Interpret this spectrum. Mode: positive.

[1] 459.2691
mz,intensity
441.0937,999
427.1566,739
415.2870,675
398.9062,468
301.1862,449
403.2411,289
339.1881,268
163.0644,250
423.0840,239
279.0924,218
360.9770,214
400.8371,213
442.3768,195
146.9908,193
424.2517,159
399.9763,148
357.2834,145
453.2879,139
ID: Composition C22H39N2O8+; not identified further. This ion alone may not settle the call. Some main peaks are unassigned, so the spectrum may be mixed. Retention time: 3.5 min.

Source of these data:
Organism: Homo sapiens
Preparation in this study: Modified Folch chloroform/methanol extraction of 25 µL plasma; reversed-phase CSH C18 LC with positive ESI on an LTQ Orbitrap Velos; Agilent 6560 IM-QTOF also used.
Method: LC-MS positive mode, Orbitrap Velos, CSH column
Extract: modified Folch chloroform/methanol
Material: plasma
Project: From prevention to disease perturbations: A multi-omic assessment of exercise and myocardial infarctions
